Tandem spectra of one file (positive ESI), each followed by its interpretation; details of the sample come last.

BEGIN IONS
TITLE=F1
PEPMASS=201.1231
82.064 69 C5H8N+
84.044 95 C4H6NO+
98.097 56 C6H12N+
100.074 97
102.054 141 C4H8NO2+ (loss of C5H9NO)
102.091 101 C5H12NO+ (loss of C4H5NO2)
107.059 166 C6H7N2+ (loss of C3H10O3)
112.075 49 C6H10NO+ (loss of C3H7NO2)
114.053 63
114.091 107 C6H12NO+ (loss of C3H5NO2)
120.953 78
130.947 51
135.054 200
136.067 46
138.963 246
142.085 999 C7H12NO2+ (loss of C2H5NO)
143.090 45
148.958 45
153.064 74
155.117 126 C8H15N2O+ (loss of CH2O2)
156.064 51
156.975 277
158.972 46
161.978 43
174.986 291
176.975 51
186.115 47
201.123 234 precursor
END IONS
C9H17N2O3+; most likely C9H16N2O3 as [M+H]+. No structure assigned. Class: Carboxylic acids and derivatives. Estimated probability 0.72. RT = 0.3 min.
Chance of each structure for C9H16N2O3 [M+H]+: CC(CC(N)=O)N1CCCC1C(=O)O, p=39%; none of these, p=61%

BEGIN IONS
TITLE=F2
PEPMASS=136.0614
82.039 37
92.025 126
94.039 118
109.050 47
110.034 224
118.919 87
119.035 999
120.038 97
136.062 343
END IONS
Tentative composition C4H10NO4+. This scan alone may not settle the call. RT = 0.3 min

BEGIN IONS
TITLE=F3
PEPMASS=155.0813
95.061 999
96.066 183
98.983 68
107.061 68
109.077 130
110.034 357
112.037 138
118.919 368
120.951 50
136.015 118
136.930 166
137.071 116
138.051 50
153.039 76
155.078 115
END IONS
The ion is C7H11N2O2+. This scan alone may not settle the call. RT = 0.3 min

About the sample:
Sample origin: Ceratotherium simum simum
Instrument: maXis
Preparation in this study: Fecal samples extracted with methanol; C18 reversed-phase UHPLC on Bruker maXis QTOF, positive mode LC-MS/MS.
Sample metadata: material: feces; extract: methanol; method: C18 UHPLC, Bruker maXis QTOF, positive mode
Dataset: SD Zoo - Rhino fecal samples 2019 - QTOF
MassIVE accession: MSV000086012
